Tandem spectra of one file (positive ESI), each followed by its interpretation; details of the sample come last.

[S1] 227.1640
strong (>30%): 109.1013 [C8H13+] 125.0962 185.1012 176.0959 194.1065 97.1013 [C7H13+] 71.0495 [C4H7O+] 107.0856 [C8H11+] 189.1123 81.0701 [C6H9+] 67.0546 [C5H7+] 123.0805 83.0857 [C6H11+] 167.1432 [C11H19O+ (loss of C2H4O2)]
ID: C13H23O3+; most likely C13H22O3 as [M+H]+. No structure assigned. RT 3.8 min.

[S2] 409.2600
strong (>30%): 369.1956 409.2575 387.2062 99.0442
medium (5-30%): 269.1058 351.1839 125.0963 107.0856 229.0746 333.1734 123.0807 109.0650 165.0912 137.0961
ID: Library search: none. No formula scored well. Low-mass fragments fit 109.0650 C7H9O+, 107.0856 C8H11+. RT 3.8 min.

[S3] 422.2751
strong (>30%): 217.1438 [C11H21O4+] 245.1384 [C12H21O5+] 125.0962 189.1122 [C9H17O4+] 387.2382 [C20H35O7+ (loss of H2O + NH3)] 97.1013 [C7H13+] 227.1281 [C12H19O4+]
medium (5-30%): 369.2276 [C20H33O6+ (loss of 2 H2O + NH3)] 107.0856 [C8H11+] 83.0857 [C6H11+] 171.1018 [C9H15O3+] 143.1068 [C8H15O2+] 55.0548 [C4H7+] 79.0545 [C6H7+]
ID: Tentative composition C20H40NO8+. RT 3.8 min.

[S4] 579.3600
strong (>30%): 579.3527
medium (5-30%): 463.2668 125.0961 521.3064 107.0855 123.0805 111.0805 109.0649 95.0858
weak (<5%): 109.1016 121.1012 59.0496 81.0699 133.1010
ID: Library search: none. No formula scored well. Low-mass fragments fit 109.1016 C8H13+, 107.0855 C8H11+, 95.0858 C7H11+, 81.0699 C6H9+, 59.0496 C3H7O+. RT 3.8 min.

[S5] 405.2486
strong (>30%): 125.0962 189.1122 [C9H17O4+] 97.1013 [C7H13+] 217.1438 [C11H21O4+] 245.1384 [C12H21O5+] 387.2382 [C20H35O7+ (loss of H2O)] 227.1280 [C12H19O4+]
medium (5-30%): 107.0856 [C8H11+] 83.0857 [C6H11+] 55.0548 [C4H7+] 369.2276 [C20H33O6+ (loss of 2 H2O)] 171.1017 [C9H15O3+] 143.1068 [C8H15O2+] 79.0545 [C6H7+]
ID: Tentative composition C20H37O8+. RT 3.8 min.

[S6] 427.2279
strong (>30%): 427.2283 [C20H36NaO8+ (precursor)]
medium (5-30%): 211.0943 [C9H16NaO4+] 217.1435 [C11H21O4+] 267.1204 [C12H20NaO5+] 125.0962
weak (<5%): 59.0497 [C3H7O+] 239.1256 [C11H20NaO4+] 97.1013 [C7H13+] 107.0855 [C8H11+] 99.0442 [C5H7O2+] 183.1001 [C8H16NaO3+] 267.0687 81.0701 [C6H9+] 83.0858 [C6H11+]
ID: Tentative composition C20H36NaO8+. RT 3.8 min.

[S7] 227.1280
strong (>30%): 185.1011 227.1280 [C12H19O4+ (precursor)] 194.1065 176.0958 125.0962 109.1013 [C8H13+] 97.1013 [C7H13+]
medium (5-30%): 81.0701 [C6H9+] 56.9653 67.0546 [C5H7+] 189.1124 [C9H17O4+ (loss of C3H2)] 55.0548 [C4H7+] 107.0856 [C8H11+] 83.0857 [C6H11+]
ID: C12H19O4+; most likely C12H18O4 as [M+H]+. No structure assigned. This scan alone may not settle the call. RT 3.8 min.

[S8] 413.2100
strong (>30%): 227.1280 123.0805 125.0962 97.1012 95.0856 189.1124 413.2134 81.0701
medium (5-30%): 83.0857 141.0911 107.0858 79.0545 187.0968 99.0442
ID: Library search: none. Ranked ion formulas (unconfirmed): C20H33N2O5S+ 0.26. Low-mass fragments fit 107.0858 C8H11+, 99.0442 C5H7O2+, 97.1012 C7H13+, 95.0856 C7H11+, 83.0857 C6H11+, 81.0701 C6H9+, 79.0545 C6H7+. RT 3.8 min.

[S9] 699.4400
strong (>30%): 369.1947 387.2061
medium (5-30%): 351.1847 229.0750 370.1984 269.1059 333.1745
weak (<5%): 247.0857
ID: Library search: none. No formula scored well. RT 3.8 min.

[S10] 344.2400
strong (>30%): 291.1951 309.2054 209.1173 191.1069 95.0856 [C7H11+] 273.1848 123.0805 157.1223 [C9H17O2+] 153.0911 [C9H13O2+] 151.1119 [C10H15O+] 93.0700 [C7H9+] 81.0701 [C6H9+] 107.0856 [C8H11+] 125.0962
ID: Tentative composition C16H35NNaO5+. Another ion of the same compound would help confirm this. RT 3.8 min.

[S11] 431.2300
strong (>30%): 227.1279 [C12H19O4+] 123.0804 125.0962 81.0701 [C6H9+] 189.1123 [C9H17O4+] 209.1173 [C12H17O3+] 413.2174 [C21H33O8+ (loss of H2O)]
medium (5-30%): 97.1013 [C7H13+] 99.0441 [C5H7O2+] 107.0856 [C8H11+] 397.2224 95.0857 [C7H11+] 109.1012 [C8H13+] 149.0963 [C10H13O+]
ID: Tentative composition C21H35O9+. RT 3.8 min.

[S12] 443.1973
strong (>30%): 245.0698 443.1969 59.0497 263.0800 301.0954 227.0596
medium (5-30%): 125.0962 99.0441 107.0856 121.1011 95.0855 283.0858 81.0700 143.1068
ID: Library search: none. No formula scored well. Low-mass fragments fit 107.0856 C8H11+, 95.0855 C7H11+, 81.0700 C6H9+, 59.0497 C3H7O+. RT 3.8 min.

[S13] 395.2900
strong (>30%): 125.0961 107.0855 [C8H11+] 127.1118 [C8H15O+] 95.0856 [C7H11+] 81.0701 [C6H9+] 123.0805 99.0441 [C5H7O2+] 109.1013 [C8H13+] 155.1068 [C9H15O2+] 71.0495 [C4H7O+] 93.0699 [C7H9+] 133.1013 85.0649 [C5H9O+] 121.1011
ID: Tentative composition C22H39N2O4+. This scan alone may not settle the call. RT 3.8 min.

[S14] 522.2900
strong (>30%): 227.1281 [C12H19O4+] 245.1379 [C12H21O5+] 125.0961 487.2542 [C24H39O10+ (loss of H2O + NH3)] 189.1122 [C9H17O4+]
medium (5-30%): 97.1012 [C7H13+] 133.1012 317.1595 [C15H25O7+] 161.0963 [C11H13O+] 81.0702 [C6H9+] 179.1071 [C11H15O2+] 107.0856 [C8H11+] 197.1169 [C11H17O3+] 83.0859 [C6H11+]
ID: Tentative composition C24H44NO11+. RT 3.8 min.

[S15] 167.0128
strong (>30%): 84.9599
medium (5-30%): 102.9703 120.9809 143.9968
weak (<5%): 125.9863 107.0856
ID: Likely inorganic or metal-containing ion. RT 3.8 min.

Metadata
Sample origin: Homo sapiens
Instrument: Q Exactive
Preparation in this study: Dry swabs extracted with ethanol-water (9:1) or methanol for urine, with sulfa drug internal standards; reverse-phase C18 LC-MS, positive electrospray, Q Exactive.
Sample: extract: ethanol-water (9:1); method: C18 positive ESI, Q Exactive; material: oral cavity; clinical group: healthy
Dataset: Amerindians UrbanizationGradient
Accession: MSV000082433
